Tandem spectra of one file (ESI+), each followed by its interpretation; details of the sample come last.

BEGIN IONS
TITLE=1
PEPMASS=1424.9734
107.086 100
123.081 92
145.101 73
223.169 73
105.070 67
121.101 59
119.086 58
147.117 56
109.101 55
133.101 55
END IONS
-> Best ion formula, uncertain: C78H138NO21+. Confidence 0.55. RT = 1019 s.
Annotated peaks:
- 147.117 = C11H15+
- 145.101 = C11H13+
- 133.101 = C10H13+
- 123.081 = C8H11O+
- 121.101 = C9H13+
- 119.086 = C9H11+
- 109.101 = C8H13+
- 107.086 = C8H11+
- 105.070 = C8H9+

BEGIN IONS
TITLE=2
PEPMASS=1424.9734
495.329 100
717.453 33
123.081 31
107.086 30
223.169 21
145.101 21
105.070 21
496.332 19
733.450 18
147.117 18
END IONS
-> Best ion formula, uncertain: C78H138NO21+. Confidence 0.55. RT = 1020 s.
Annotated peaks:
- 495.329 = C35H43O2+
- 147.117 = C11H15+
- 145.101 = C11H13+
- 123.081 = C8H11O+
- 107.086 = C8H11+
- 105.070 = C8H9+

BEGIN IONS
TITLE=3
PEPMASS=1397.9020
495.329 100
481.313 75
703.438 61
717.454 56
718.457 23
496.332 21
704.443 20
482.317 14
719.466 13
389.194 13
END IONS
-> [M+Na]+ of C77H130O20; a weak lead is swinholide B, COC1CC(C)OC(CCC(C)C(O)C(C)C2OC(=O)C=CC(C)=CCC(O)CC3C=CCC(CC(OC)C(C)C(O)CC(O)C(C)C(C(C)C(O)C(C)CCC4CC(OC)CC(C)O4)OC(=O)C=CC(C)=CCC(O)CC4C=CCC(CC(OC)CC(O)CC(O)C2C)O4)O3)C1 or something close to it. RT = 1020 s

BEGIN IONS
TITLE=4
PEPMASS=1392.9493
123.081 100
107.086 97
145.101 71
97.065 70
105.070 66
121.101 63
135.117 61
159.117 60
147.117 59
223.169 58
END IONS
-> Ion C77H134NO20+, likely [M+NH4]+ of C77H130O20; structure open. Confidence 0.75. RT = 1020 s.
Annotated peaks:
- 159.117 = C12H15+
- 147.117 = C11H15+
- 145.101 = C11H13+
- 135.117 = C10H15+
- 123.081 = C8H11O+
- 121.101 = C9H13+
- 107.086 = C8H11+
- 105.070 = C8H9+
- 97.065 = C6H9O+

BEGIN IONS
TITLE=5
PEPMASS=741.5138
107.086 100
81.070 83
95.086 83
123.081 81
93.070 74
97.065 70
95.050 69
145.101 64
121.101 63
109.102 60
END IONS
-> Tentative formulas, best first: C41H73O11+ 0.70. If right, neutral C41H72O11, [M+H]+. Under C41H73O11+: fragment formulas: 145.101 C11H13+, 123.081 C8H11O+, 121.101 C9H13+, 109.102 C8H13+, 107.086 C8H11+, 97.065 C6H9O+, 95.086 C7H11+, 95.050 C6H7O+, 93.070 C7H9+, 81.070 C6H9+. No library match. RT = 1021 s

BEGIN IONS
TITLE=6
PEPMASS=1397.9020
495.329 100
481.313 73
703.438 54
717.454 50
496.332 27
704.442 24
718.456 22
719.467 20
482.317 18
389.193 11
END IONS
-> [M+Na]+ of C77H130O20; a weak lead is swinholide B, COC1CC(C)OC(CCC(C)C(O)C(C)C2OC(=O)C=CC(C)=CCC(O)CC3C=CCC(CC(OC)C(C)C(O)CC(O)C(C)C(C(C)C(O)C(C)CCC4CC(OC)CC(C)O4)OC(=O)C=CC(C)=CCC(O)CC4C=CCC(CC(OC)CC(O)CC(O)C2C)O4)O3)C1 or something close to it. RT = 1021 s

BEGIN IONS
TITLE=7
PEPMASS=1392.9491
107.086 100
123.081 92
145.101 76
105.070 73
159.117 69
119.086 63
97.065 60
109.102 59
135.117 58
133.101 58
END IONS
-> Ion C77H134NO20+, likely [M+NH4]+ of C77H130O20; structure open. Confidence 0.75. RT = 1022 s.
Annotated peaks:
- 159.117 = C12H15+
- 145.101 = C11H13+
- 135.117 = C10H15+
- 133.101 = C10H13+
- 123.081 = C8H11O+
- 119.086 = C9H11+
- 109.102 = C8H13+
- 107.086 = C8H11+
- 105.070 = C8H9+
- 97.065 = C6H9O+

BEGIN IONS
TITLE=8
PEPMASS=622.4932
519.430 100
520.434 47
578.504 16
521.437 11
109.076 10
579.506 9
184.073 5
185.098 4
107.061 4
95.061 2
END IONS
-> Neutral losses: CO2 to 578.504. Low-mass fragments fit 109.076 C6H9N2+. No formula scored well. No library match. RT = 1022 s

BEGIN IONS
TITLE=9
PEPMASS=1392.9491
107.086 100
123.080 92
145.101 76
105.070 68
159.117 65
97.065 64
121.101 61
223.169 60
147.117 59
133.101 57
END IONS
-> Ion C77H134NO20+, likely [M+NH4]+ of C77H130O20; structure open. Confidence 0.75. RT = 1022 s.
Annotated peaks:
- 159.117 = C12H15+
- 147.117 = C11H15+
- 145.101 = C11H13+
- 133.101 = C10H13+
- 123.080 = C8H11O+
- 121.101 = C9H13+
- 107.086 = C8H11+
- 105.070 = C8H9+
- 97.065 = C6H9O+

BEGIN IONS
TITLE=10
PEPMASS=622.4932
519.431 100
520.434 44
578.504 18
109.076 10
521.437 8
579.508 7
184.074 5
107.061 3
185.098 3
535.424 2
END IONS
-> Neutral losses: CO2 to 578.504. Low-mass fragments fit 109.076 C6H9N2+. No formula scored well. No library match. RT = 1023 s

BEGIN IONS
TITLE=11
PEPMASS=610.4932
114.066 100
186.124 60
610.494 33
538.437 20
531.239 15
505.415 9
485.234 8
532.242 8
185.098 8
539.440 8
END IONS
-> Low-mass fragments fit 114.066 C4H8N3O+. Tentative formulas, best first: C38H64N3O3+ 0.09. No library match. RT = 1024 s

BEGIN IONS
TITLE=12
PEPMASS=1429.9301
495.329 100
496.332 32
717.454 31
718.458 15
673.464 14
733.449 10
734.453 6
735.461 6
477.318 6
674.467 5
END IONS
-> Best ion formula, uncertain: C78H134NaO21+. RT = 1024 s

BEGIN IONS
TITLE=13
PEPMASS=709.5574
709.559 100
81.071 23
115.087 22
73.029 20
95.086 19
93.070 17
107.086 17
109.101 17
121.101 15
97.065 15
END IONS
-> Low-mass fragments fit 121.101 C9H13+, 115.087 C5H11N2O+, 109.101 C8H13+, 107.086 C8H11+, 97.065 C6H9O+, 95.086 C7H11+, 93.070 C7H9+, 81.071 C6H9+, 73.029 C3H5O2+. No formula scored well. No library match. RT = 1025 s

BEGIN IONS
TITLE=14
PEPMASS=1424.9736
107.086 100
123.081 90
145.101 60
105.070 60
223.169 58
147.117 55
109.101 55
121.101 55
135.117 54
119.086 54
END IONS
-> Best ion formula, uncertain: C78H138NO21+. Confidence 0.55. RT = 1025 s.
Annotated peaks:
- 147.117 = C11H15+
- 145.101 = C11H13+
- 135.117 = C10H15+
- 123.081 = C8H11O+
- 121.101 = C9H13+
- 119.086 = C9H11+
- 109.101 = C8H13+
- 107.086 = C8H11+
- 105.070 = C8H9+

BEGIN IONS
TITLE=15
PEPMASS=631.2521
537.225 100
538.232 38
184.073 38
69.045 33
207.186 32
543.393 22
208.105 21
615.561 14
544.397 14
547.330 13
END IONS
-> Low-mass fragments fit 69.045 C3H5N2+. No formula scored well. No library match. RT = 1027 s

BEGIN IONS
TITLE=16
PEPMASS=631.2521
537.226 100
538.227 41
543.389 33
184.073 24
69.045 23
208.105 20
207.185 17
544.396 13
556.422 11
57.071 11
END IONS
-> Low-mass fragments fit 69.045 C3H5N2+, 57.071 C4H9+. No formula scored well. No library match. RT = 1027 s

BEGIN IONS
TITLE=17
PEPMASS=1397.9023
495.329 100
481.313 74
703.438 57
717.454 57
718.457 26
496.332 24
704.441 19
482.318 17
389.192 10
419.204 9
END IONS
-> [M+Na]+ of C77H130O20; a weak lead is swinholide B, COC1CC(C)OC(CCC(C)C(O)C(C)C2OC(=O)C=CC(C)=CCC(O)CC3C=CCC(CC(OC)C(C)C(O)CC(O)C(C)C(C(C)C(O)C(C)CCC4CC(OC)CC(C)O4)OC(=O)C=CC(C)=CCC(O)CC4C=CCC(CC(OC)CC(O)CC(O)C2C)O4)O3)C1 or something close to it. RT = 1028 s

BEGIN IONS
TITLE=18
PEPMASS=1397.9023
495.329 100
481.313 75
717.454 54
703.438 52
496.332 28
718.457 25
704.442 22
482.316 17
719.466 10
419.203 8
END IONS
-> [M+Na]+ of C77H130O20; a weak lead is swinholide B, COC1CC(C)OC(CCC(C)C(O)C(C)C2OC(=O)C=CC(C)=CCC(O)CC3C=CCC(CC(OC)C(C)C(O)CC(O)C(C)C(C(C)C(O)C(C)CCC4CC(OC)CC(C)O4)OC(=O)C=CC(C)=CCC(O)CC4C=CCC(CC(OC)CC(O)CC(O)C2C)O4)O3)C1 or something close to it. RT = 1028 s

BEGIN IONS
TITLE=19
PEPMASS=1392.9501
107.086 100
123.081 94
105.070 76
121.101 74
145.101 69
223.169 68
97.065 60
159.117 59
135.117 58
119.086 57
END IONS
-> Ion C77H134NO20+, likely [M+NH4]+ of C77H130O20; structure open. Confidence 0.75. RT = 1028 s.
Annotated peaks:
- 159.117 = C12H15+
- 145.101 = C11H13+
- 135.117 = C10H15+
- 123.081 = C8H11O+
- 121.101 = C9H13+
- 119.086 = C9H11+
- 107.086 = C8H11+
- 105.070 = C8H9+
- 97.065 = C6H9O+

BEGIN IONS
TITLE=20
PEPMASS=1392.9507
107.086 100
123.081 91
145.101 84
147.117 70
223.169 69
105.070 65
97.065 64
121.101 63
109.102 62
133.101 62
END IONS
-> Ion C77H134NO20+, likely [M+NH4]+ of C77H130O20; structure open. Confidence 0.75. RT = 1030 s.
Annotated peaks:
- 147.117 = C11H15+
- 145.101 = C11H13+
- 133.101 = C10H13+
- 123.081 = C8H11O+
- 121.101 = C9H13+
- 109.102 = C8H13+
- 107.086 = C8H11+
- 105.070 = C8H9+
- 97.065 = C6H9O+

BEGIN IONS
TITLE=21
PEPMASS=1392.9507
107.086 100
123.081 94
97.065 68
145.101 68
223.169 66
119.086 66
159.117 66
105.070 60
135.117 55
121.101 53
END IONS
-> Ion C77H134NO20+, likely [M+NH4]+ of C77H130O20; structure open. Confidence 0.75. RT = 1030 s.
Annotated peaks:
- 159.117 = C12H15+
- 145.101 = C11H13+
- 135.117 = C10H15+
- 123.081 = C8H11O+
- 121.101 = C9H13+
- 119.086 = C9H11+
- 107.086 = C8H11+
- 105.070 = C8H9+
- 97.065 = C6H9O+

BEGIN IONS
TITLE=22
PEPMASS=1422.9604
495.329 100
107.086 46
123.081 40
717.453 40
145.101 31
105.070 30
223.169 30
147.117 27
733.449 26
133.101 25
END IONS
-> Low-mass fragments fit 145.101 C11H13+, 133.101 C10H13+, 107.086 C8H11+, 105.070 C8H9+. No formula scored well. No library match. RT = 1030 s

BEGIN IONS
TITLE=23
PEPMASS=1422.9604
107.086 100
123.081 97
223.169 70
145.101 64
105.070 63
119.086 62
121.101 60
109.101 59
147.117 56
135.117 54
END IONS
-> Low-mass fragments fit 145.101 C11H13+, 135.117 C10H15+, 121.101 C9H13+, 119.086 C9H11+, 109.101 C8H13+, 107.086 C8H11+, 105.070 C8H9+. No formula scored well. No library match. RT = 1032 s

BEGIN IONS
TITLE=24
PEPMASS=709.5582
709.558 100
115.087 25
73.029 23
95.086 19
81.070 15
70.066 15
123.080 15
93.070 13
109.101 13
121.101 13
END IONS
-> Low-mass fragments fit 121.101 C9H13+, 115.087 C5H11N2O+, 109.101 C8H13+, 95.086 C7H11+, 93.070 C7H9+, 81.070 C6H9+, 73.029 C3H5O2+, 70.066 C4H8N+. Often a marker: 70.066 (proline immonium); isomers are possible. No formula scored well. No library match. RT = 1032 s

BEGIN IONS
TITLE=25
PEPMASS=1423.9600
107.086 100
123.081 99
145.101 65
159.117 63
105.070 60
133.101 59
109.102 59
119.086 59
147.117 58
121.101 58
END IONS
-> Low-mass fragments fit 159.117 C12H15+, 147.117 C11H15+, 145.101 C11H13+, 133.101 C10H13+, 121.101 C9H13+, 119.086 C9H11+, 109.102 C8H13+, 107.086 C8H11+, 105.070 C8H9+. No formula scored well. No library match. RT = 1032 s

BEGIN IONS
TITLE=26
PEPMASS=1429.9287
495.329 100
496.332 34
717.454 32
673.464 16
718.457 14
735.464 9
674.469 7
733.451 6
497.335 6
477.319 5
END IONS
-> Best ion formula, uncertain: C78H134NaO21+. Confidence 0.53. RT = 1033 s.
Annotated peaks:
- 495.329 = C35H43O2+
- 477.319 = C26H46NaO6+

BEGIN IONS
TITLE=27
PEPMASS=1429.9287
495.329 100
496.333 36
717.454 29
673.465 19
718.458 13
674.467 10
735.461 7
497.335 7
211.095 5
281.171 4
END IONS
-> Best ion formula, uncertain: C78H134NaO21+. Confidence 0.53. RT = 1033 s.
Annotated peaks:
- 495.329 = C35H43O2+
- 211.095 = C9H16NaO4+

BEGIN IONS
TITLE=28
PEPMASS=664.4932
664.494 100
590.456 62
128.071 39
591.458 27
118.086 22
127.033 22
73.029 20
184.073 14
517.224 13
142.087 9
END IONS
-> Low-mass fragments fit 118.086 C5H12NO2+, 73.029 C3H5O2+. No formula scored well. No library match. RT = 1033 s

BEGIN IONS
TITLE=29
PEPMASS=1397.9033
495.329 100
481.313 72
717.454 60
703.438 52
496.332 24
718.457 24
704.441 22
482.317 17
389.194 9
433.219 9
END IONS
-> [M+Na]+ of C77H130O20; a weak lead is swinholide B, COC1CC(C)OC(CCC(C)C(O)C(C)C2OC(=O)C=CC(C)=CCC(O)CC3C=CCC(CC(OC)C(C)C(O)CC(O)C(C)C(C(C)C(O)C(C)CCC4CC(OC)CC(C)O4)OC(=O)C=CC(C)=CCC(O)CC4C=CCC(CC(OC)CC(O)CC(O)C2C)O4)O3)C1 or something close to it. RT = 1034 s

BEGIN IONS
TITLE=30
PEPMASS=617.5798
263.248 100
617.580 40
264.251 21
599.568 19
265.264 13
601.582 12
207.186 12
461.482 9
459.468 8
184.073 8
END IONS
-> No formula scored well. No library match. RT = 1034 s

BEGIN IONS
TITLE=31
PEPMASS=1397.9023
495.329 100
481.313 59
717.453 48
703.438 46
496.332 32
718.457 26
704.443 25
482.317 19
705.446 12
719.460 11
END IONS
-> [M+Na]+ of C77H130O20; a weak lead is swinholide B, COC1CC(C)OC(CCC(C)C(O)C(C)C2OC(=O)C=CC(C)=CCC(O)CC3C=CCC(CC(OC)C(C)C(O)CC(O)C(C)C(C(C)C(O)C(C)CCC4CC(OC)CC(C)O4)OC(=O)C=CC(C)=CCC(O)CC4C=CCC(CC(OC)CC(O)CC(O)C2C)O4)O3)C1 or something close to it. RT = 1035 s

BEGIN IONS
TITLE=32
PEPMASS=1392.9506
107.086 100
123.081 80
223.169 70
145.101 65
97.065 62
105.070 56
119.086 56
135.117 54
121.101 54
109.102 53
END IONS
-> Ion C77H134NO20+, likely [M+NH4]+ of C77H130O20; structure open. Confidence 0.75. RT = 1036 s.
Annotated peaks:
- 145.101 = C11H13+
- 135.117 = C10H15+
- 123.081 = C8H11O+
- 121.101 = C9H13+
- 119.086 = C9H11+
- 109.102 = C8H13+
- 107.086 = C8H11+
- 105.070 = C8H9+
- 97.065 = C6H9O+

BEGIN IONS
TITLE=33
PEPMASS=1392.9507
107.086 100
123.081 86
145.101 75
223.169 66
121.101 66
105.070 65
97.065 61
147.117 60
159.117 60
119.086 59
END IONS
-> Ion C77H134NO20+, likely [M+NH4]+ of C77H130O20; structure open. Confidence 0.75. RT = 1036 s.
Annotated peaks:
- 159.117 = C12H15+
- 147.117 = C11H15+
- 145.101 = C11H13+
- 123.081 = C8H11O+
- 121.101 = C9H13+
- 119.086 = C9H11+
- 107.086 = C8H11+
- 105.070 = C8H9+
- 97.065 = C6H9O+

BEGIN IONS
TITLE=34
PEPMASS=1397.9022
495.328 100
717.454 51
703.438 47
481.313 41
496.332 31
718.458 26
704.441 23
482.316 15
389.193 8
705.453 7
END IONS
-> [M+Na]+ of C77H130O20; a weak lead is swinholide B, COC1CC(C)OC(CCC(C)C(O)C(C)C2OC(=O)C=CC(C)=CCC(O)CC3C=CCC(CC(OC)C(C)C(O)CC(O)C(C)C(C(C)C(O)C(C)CCC4CC(OC)CC(C)O4)OC(=O)C=CC(C)=CCC(O)CC4C=CCC(CC(OC)CC(O)CC(O)C2C)O4)O3)C1 or something close to it. RT = 1036 s

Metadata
Source: Theonella swinhoei
Mass spectrometer: Q Exactive
Study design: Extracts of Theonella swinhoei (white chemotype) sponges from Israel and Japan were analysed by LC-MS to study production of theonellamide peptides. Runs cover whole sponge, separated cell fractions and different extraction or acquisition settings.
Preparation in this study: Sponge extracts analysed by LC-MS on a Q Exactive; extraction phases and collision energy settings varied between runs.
Sample metadata: material: sponge tissue
Study: Theonella swinhoei (white chemotype)
Repository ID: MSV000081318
